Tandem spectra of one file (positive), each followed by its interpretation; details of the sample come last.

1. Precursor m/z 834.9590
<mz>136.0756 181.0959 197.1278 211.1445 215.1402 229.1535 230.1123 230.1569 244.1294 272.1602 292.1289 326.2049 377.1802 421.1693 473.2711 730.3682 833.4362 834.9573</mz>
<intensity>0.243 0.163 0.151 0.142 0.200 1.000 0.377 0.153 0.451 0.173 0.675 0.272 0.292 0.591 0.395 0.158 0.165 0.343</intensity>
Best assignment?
By mass alone: 136.0756 C8H10NO+. Commonly read as 136.0756 (tyrosine immonium), though other structures fit. No formula scored well. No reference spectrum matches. RT 5.0 min.

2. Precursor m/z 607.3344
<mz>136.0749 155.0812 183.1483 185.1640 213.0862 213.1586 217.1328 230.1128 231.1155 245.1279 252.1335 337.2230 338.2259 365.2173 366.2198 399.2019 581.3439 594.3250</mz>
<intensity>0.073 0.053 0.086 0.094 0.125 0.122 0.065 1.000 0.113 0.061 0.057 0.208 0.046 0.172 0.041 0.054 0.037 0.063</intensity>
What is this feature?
By mass alone: 155.0812 C7H11N2O2+, 136.0749 C8H10NO+. No formula scored well. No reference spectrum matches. RT 5.0 min.

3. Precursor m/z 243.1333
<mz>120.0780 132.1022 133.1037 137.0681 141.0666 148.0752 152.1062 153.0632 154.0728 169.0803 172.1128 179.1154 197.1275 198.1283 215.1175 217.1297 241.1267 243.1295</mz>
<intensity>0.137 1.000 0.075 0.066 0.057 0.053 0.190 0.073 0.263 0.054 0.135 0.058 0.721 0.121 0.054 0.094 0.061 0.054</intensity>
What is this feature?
Neutral losses: CH2O2 to 197.1275. Ion C11H19N2O4+, likely [M+H]+ of C11H18N2O4; structure open. A better scan would help confirm this. RT 5.0 min.
Chance of each structure for C11H18N2O4 [M+H]+: CC(C)CC1NC(=O)C(CCC(=O)O)NC1=O: 0.12; CC(CC1NC(=O)C(C(C)C)NC1=O)C(=O)O (in silico): 0.04; Pyroglutamylleucine, CC(C)CC(NC(=O)C1CCC(=O)N1)C(=O)O: 0.03; none of these: 0.81

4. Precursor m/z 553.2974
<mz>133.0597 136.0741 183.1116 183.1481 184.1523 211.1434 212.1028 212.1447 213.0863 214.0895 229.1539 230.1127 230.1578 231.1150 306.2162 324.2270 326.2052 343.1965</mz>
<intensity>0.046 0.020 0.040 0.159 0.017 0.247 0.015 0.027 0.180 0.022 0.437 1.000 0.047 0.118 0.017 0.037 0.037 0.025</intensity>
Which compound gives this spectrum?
Fragment formulas: 230.1127 C9H16N3O4+, 229.1539 C11H21N2O3+, 213.0863 C9H13N2O4+, 211.1434 C11H19N2O2+. Best ion formula, uncertain: C25H41N6O8+. RT 5.1 min.

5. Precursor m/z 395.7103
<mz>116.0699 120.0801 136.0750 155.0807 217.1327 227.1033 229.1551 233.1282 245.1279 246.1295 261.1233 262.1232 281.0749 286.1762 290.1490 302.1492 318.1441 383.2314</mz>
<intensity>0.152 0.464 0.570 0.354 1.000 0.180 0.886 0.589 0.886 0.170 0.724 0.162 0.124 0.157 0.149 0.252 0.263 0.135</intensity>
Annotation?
By mass alone: 155.0807 C7H11N2O2+, 136.0750 C8H10NO+, 120.0801 C8H10N+, 116.0699 C5H10NO2+. Commonly read as 136.0750 (tyrosine immonium), 120.0801 (phenylalanine immonium), though other structures fit. No formula scored well. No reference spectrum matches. RT 5.0 min.

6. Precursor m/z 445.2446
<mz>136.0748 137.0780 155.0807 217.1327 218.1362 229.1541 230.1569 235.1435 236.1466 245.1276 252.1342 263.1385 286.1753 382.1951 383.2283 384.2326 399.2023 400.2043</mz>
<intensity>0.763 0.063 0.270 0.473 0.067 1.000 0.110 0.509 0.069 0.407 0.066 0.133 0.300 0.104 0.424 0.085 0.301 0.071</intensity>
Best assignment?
Neutral losses: C2H6O to 399.2023. By mass alone: 155.0807 C7H11N2O2+. No formula scored well. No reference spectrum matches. RT 5.1 min.

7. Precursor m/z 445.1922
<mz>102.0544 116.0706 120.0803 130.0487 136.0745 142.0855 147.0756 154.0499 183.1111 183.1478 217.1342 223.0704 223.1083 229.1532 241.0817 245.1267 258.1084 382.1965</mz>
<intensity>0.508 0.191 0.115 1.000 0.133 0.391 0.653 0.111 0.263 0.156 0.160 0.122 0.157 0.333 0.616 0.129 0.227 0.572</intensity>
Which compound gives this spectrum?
By mass alone: 147.0756 C5H11N2O3+, 142.0855 C7H12NO2+, 130.0487 C5H8NO3+, 116.0706 C5H10NO2+, 102.0544 C4H8NO2+. Formula candidates: C18H29N4O9+ (score 0.20, explains 92%). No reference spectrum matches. RT 5.0 min.

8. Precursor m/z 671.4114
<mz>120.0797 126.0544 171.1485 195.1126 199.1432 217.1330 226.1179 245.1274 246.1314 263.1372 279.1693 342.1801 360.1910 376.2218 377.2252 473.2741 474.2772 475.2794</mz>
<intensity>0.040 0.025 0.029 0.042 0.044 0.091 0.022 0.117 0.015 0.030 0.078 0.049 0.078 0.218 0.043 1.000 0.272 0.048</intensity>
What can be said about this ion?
Tentatively CC(C)CC(NC(=O)C(Cc1ccccc1)NC(=O)C1CCCN1C(=O)C1CCCN1C(=O)C(NC(=O)C(N)C(C)C)C(C)C)C(=O)O or a related isomer (C35H54N6O7, [M+H]+). Class: Polypeptides. RT 5.1 min.
Chance of each structure for C35H54N6O7 [M+H]+: CC(C)CC(NC(=O)C(Cc1ccccc1)NC(=O)C1CCCN1C(=O)C1CCCN1C(=O)C(NC(=O)C(N)C(C)C)C(C)C)C(=O)O: 0.58; CCC(C)C(NC(=O)C(Cc1ccccc1)NC(=O)C1CCCN1C(=O)C1CCCN1C(=O)C(NC(=O)C(N)C(C)C)C(C)C)C(=O)O (in silico): 0.05; none of these: 0.37

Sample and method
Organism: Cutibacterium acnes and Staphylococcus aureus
Acquired on: maXis
Medium: BHI broth, anaerobic
Time: day 10
Strain: KPA171202 and JE2
Treatment: coculture
Material: culture supernatant
Extract: methanol-water (4:1)
Data set: C.acnes and S.aureus BHI coculture
